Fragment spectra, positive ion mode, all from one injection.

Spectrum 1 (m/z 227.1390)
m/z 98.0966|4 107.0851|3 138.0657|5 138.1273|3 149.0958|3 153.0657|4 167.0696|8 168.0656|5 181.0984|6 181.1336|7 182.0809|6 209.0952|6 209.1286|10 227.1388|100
C11H19N2O3+; most likely C11H18N2O3 as [M+H]+. No structure assigned. Confidence 0.84. Elutes at 1.2 min.
Fragment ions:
227.1388: C11H19N2O3+ (precursor)
209.1286: C11H17N2O2+ (loss of H2O)
182.0809: C9H12NO3+ (loss of C2H7N)
181.1336: C10H17N2O+ (loss of CH2O2)
168.0656: C8H10NO3+ (loss of C3H9N)
167.0696: C9H11O3+ (loss of C2H8N2)
153.0657: C7H9N2O2+ (loss of C4H10O)
149.0958: C10H13O+ (loss of CH6N2O2)
138.1273: C9H16N+ (loss of C2H3NO3)
107.0851: C8H11+ (loss of C3H8N2O3)
98.0966: C6H12N+ (loss of C5H7NO3)

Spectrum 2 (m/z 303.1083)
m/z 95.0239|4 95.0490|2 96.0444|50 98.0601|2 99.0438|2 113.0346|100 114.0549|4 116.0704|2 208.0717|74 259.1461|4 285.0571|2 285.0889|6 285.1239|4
Low-mass fragments fit 113.0346 C4H5N2O2+, 96.0444 C5H6NO+. No formula scored well. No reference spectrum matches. Elutes at 1.5 min.

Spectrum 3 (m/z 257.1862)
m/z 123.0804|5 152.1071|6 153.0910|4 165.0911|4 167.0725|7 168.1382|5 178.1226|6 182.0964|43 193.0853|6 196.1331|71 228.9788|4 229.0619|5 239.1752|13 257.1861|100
C13H25N2O3+; most likely C13H24N2O3 as [M+H]+. No structure assigned. Confidence 0.81. Elutes at 3.4 min.
Fragment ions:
257.1861: C13H25N2O3+ (precursor)
239.1752: C13H23N2O2+ (loss of H2O)
196.1331: C11H18NO2+ (loss of C2H7NO)
178.1226: C11H16NO+ (loss of C2H9NO2)
168.1382: C10H18NO+ (loss of C3H7NO2)
165.0911: C10H13O2+ (loss of C3H12N2O)
153.0910: C9H13O2+ (loss of C4H12N2O)
152.1071: C9H14NO+ (loss of C4H11NO2)

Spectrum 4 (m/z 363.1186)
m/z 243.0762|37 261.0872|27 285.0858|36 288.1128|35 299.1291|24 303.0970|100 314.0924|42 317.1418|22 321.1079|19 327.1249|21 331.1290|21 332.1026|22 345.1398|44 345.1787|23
Ion formula probably C17H19N2O7+. Elutes at 4.4 min.

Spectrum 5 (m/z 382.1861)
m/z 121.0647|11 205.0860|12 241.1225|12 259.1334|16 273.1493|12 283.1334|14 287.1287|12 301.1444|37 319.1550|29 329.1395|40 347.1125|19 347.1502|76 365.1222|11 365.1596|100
C19H28NO7+; most likely C19H24O7 as [M+NH4]+. No structure assigned. Elutes at 5.1 min.

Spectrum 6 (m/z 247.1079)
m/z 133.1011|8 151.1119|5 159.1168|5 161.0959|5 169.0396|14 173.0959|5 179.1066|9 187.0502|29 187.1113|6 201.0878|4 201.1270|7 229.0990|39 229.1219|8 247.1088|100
Ion formula probably C13H15N2O3+. This spectrum alone may not be enough to confirm it. Confidence 0.61. Elutes at 5.7 min.
Fragment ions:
247.1088: C13H15N2O3+ (precursor)
187.0502: C10H7N2O2+ (loss of C3H8O)
179.1066: C11H15O2+ (loss of C2N2O)
173.0959: C12H13O+ (loss of CH2N2O2)
161.0959: C11H13O+ (loss of C2H2N2O2)
159.1168: C12H15+ (loss of CN2O3)
151.1119: C10H15O+ (loss of C3N2O2)

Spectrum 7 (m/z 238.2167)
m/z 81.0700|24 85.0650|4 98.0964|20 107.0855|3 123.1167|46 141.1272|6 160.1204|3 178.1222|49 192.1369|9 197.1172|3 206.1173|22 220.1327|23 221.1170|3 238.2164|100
Ion formula C15H28NO+; adduct and structure open. Elutes at 6.7 min.

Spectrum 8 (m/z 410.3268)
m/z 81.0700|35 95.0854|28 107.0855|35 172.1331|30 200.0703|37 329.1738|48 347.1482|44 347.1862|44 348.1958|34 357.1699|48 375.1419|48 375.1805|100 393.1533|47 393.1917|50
Low-mass fragments fit 172.1331 C9H18NO2+, 107.0855 C8H11+, 95.0854 C7H11+, 81.0700 C6H9+. No formula scored well. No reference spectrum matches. Elutes at 6.8 min.

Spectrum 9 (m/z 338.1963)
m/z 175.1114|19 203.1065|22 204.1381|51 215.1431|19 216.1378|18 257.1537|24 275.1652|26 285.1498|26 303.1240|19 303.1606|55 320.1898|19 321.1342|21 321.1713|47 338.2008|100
No formula scored well. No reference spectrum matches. Elutes at 6.9 min.

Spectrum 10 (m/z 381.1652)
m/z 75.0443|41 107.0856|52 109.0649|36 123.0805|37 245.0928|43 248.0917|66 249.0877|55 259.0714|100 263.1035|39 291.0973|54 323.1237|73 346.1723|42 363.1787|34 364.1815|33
Low-mass fragments fit 109.0649 C7H9O+, 107.0856 C8H11+, 75.0443 C3H7O2+. No formula scored well. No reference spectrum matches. Elutes at 7.4 min.

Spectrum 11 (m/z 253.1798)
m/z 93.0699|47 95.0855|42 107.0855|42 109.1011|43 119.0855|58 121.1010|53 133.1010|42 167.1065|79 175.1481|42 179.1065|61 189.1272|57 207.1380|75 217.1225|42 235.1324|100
Ion formula C15H25O3+; adduct and structure open. Confidence 1.00. Elutes at 7.5 min.
Fragment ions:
207.1380: C13H19O2+ (loss of C2H6O)
189.1272: C13H17O+ (loss of C2H8O2)
179.1065: C11H15O2+ (loss of C4H10O)
175.1481: C13H19+ (loss of C2H6O3)
167.1065: C10H15O2+ (loss of C5H10O)
119.0855: C9H11+ (loss of C6H14O3)
109.1011: C8H13+ (loss of C7H12O3)
107.0855: C8H11+ (loss of C7H14O3)
95.0855: C7H11+ (loss of C8H14O3)
93.0699: C7H9+ (loss of C8H16O3)

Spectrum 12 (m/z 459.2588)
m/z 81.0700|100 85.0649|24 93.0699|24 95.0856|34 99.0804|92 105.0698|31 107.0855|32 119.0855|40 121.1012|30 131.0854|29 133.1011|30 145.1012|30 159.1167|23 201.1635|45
Ion formula probably C23H39O9+. Confidence 0.84. Elutes at 7.6 min.
Fragment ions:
201.1635: C15H21+
159.1167: C12H15+
145.1012: C11H13+
131.0854: C10H11+
119.0855: C9H11+
107.0855: C8H11+
105.0698: C8H9+
99.0804: C6H11O+
95.0856: C7H11+
93.0699: C7H9+
85.0649: C5H9O+
81.0700: C6H9+

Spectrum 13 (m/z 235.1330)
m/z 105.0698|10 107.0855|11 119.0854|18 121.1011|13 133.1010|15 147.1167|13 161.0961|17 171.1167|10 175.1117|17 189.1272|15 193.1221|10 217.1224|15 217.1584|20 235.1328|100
Ion formula C14H19O3+; adduct and structure open. Confidence 1.00. Elutes at 8.0 min.
Fragment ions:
235.1328: C14H19O3+ (precursor)
217.1224: C14H17O2+ (loss of H2O)
193.1221: C12H17O2+ (loss of C2H2O)
189.1272: C13H17O+ (loss of CH2O2)
175.1117: C12H15O+ (loss of C2H4O2)
171.1167: C13H15+ (loss of CH2O2 + H2O)
161.0961: C11H13O+ (loss of C3H6O2)
147.1167: C11H15+ (loss of C3H4O3)
119.0854: C9H11+ (loss of C5H8O3)
107.0855: C8H11+ (loss of C6H8O3)
105.0698: C8H9+ (loss of C6H10O3)

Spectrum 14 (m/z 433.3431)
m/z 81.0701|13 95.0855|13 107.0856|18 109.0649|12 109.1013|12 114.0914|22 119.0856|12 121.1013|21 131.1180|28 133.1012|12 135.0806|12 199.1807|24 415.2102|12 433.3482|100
Ranked ion formulas (unconfirmed): C26H45N2O3+ 0.58. If right, neutral C26H44N2O3, [M+H]+. Assuming C26H45N2O3+: assigned ions: 199.1807 C11H23N2O+, 131.1180 C6H15N2O+, 119.0856 C9H11+, 114.0914 C6H12NO+, 109.1013 C8H13+, 109.0649 C7H9O+, 107.0856 C8H11+, 95.0855 C7H11+, 81.0701 C6H9+. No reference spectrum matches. Elutes at 8.1 min.

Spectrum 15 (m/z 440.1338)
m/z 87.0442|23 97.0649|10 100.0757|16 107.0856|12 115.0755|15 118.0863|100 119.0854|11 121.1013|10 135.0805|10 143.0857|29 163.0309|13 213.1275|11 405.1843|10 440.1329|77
Ranked ion formulas (unconfirmed): C23H22NO8+ 0.79; C15H26N3O10S+ 0.20. Assuming C23H22NO8+: fragment formulas: 213.1275 C15H17O+, 143.0857 C11H11+, 119.0854 C9H11+, 115.0755 C6H11O2+, 107.0856 C8H11+, 97.0649 C6H9O+, 87.0442 C4H7O2+. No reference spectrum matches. Elutes at 8.4 min.

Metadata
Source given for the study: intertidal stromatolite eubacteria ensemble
Mass spectrometer: Q Exactive
Preparation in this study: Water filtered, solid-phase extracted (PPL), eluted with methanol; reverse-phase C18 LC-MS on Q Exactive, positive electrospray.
Site: S6
Material: pool water (dissolved organic matter)
Method: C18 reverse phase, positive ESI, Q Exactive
Extract: methanol (100%)
Setting: stromatolite barrage pool
Data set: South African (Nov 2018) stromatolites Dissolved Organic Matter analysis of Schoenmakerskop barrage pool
